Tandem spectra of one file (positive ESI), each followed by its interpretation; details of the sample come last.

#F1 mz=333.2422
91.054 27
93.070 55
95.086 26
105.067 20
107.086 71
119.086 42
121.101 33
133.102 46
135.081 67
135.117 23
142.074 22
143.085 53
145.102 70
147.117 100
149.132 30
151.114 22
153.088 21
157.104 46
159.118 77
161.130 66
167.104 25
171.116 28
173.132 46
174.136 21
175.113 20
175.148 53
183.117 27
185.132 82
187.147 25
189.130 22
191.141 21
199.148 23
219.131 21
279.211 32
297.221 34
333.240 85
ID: Peaks explained: 185.132 C14H17+, 147.117 C11H15+. Likely Alfaxalone, CC(=O)C1CCC2C3CCC4CC(O)CCC4(C)C3C(=O)CC12C or a close isomer (C21H32O3, [M+H]+). (p = 0.80). RT 284 s.
Candidates, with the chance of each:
- Alfaxalone, CC(=O)C1CCC2C3CCC4CC(O)CCC4(C)C3C(=O)CC12C as [M+H]+ 0.48
- Tetrahydrocorticosterone, CC12CC(O)C3C(CCC4CC(O)CCC43C)C1CCC2C(=O)CO as [M+H-H2O]+ 0.18
- 5beta-dihydrodeoxycorticosterone, CC12CCC(=O)CC1CCC1C2CCC2(C)C(C(=O)CO)CCC12 as [M+H]+ 0.13
- Tetrahydrodeoxycortisol, CC12CCC(O)CC1CCC1C2CCC2(C)C1CCC2(O)C(=O)CO as [M+H-H2O]+ 0.05
- none of these 0.16

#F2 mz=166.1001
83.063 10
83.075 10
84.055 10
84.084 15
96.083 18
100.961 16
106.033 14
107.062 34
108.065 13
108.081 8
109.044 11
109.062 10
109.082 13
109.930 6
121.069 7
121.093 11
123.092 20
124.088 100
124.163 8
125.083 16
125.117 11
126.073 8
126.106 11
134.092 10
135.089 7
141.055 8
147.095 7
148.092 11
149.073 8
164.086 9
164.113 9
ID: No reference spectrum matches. No confident formula. Neutral losses: C2H2O to 124.088. RT 562 s.

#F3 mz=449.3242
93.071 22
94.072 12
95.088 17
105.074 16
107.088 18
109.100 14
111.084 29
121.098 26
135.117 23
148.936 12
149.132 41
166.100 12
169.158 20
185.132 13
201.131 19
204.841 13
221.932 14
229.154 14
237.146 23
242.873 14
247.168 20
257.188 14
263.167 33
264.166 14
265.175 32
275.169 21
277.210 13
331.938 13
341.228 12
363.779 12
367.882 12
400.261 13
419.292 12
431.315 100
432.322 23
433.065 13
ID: Best ion formula, uncertain: C27H45O5+. Much of the strong signal is not assigned to this ion. RT 401 s.

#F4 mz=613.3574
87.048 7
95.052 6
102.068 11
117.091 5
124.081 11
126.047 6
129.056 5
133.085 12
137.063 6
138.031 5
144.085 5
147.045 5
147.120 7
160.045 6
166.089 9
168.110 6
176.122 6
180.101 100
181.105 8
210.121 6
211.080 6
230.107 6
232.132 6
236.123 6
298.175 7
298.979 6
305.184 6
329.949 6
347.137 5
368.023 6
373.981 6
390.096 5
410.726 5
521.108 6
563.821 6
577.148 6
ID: Fragments: 298.175 C14H24N3O4+, 232.132 C14H18NO2+, 180.101 C10H14NO2+. Best ion formula, uncertain: C33H49N4O7+. (p = 0.52). RT 295 s.

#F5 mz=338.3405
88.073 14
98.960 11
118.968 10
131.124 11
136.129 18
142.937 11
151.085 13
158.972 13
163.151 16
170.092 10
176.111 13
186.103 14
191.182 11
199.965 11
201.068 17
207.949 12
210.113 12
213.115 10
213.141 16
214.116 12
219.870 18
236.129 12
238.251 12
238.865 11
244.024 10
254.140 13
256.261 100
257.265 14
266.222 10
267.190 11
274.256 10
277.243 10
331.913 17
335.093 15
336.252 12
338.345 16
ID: Ion formula C22H44NO+; adduct and structure open. This scan alone may not settle the call. Much of the strong signal is not assigned to this ion. RT 565 s.

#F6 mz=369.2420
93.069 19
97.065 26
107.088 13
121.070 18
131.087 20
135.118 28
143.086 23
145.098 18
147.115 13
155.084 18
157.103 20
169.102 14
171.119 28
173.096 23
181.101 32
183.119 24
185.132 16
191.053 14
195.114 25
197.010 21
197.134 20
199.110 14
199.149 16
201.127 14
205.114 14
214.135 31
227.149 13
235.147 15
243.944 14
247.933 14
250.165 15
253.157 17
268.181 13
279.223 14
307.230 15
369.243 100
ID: Best ion formula, uncertain: C24H33O3+. RT 390 s.

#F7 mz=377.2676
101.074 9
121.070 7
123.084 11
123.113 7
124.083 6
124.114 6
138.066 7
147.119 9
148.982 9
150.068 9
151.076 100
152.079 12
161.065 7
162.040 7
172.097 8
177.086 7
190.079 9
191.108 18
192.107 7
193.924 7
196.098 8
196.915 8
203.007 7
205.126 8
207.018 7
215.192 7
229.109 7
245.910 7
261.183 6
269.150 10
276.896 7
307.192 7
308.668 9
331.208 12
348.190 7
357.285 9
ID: Assigned ions: 307.192 C18H27O4+, 261.183 C17H25O2+, 151.076 C9H11O2+. Best ion formula, uncertain: C23H37O4+. (p = 0.80). RT 437 s.
Candidates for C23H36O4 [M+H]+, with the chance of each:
- 3-decyl-4-[2-(3,4-dimethoxyphenyl)ethyl]oxetan-2-one, CCCCCCCCCCC1C(=O)OC1CCc1ccc(OC)c(OC)c1 0.08
- 9'-Carboxy-gamma-chromanol, Cc1c(O)cc2c(c1C)OC(C)(CCCC(C)CCCC(C)C(=O)O)CC2 0.05
- none of these 0.87

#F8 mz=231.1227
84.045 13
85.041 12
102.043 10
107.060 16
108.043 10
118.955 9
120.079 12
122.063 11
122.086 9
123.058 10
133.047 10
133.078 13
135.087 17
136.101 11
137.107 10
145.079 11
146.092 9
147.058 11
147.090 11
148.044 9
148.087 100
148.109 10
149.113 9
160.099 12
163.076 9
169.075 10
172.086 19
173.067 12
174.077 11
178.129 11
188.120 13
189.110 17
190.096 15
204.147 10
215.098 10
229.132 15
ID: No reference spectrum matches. Candidate ion formulas, none certain: C12H15N4O+ (score 0.09, explains 41%). Small ions: 137.107 C8H13N2+, 84.045 C4H6NO+. RT 639 s.

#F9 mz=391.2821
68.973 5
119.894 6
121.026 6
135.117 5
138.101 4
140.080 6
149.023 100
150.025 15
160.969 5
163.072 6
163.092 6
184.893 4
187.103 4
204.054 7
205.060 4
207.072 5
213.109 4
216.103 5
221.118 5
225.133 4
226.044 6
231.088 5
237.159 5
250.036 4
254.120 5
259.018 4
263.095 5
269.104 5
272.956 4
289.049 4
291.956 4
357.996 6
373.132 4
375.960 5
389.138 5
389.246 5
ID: Main product ions: 221.118 C13H17O3+, 149.023 C8H5O3+. Tentatively Dioctyl Phthalate, CCCCCCCCOC(=O)c1ccccc1C(=O)OCCCCCCCC or a related isomer (C24H38O4, [M+H]+). Likely class: Benzene and substituted derivatives. (p = 0.58). RT 577 s.

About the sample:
The study covers: Homo sapiens, Rattus norvegicus
Acquired on: maXis
Preparation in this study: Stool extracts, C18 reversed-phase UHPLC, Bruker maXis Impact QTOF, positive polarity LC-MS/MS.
Material: stool
Method: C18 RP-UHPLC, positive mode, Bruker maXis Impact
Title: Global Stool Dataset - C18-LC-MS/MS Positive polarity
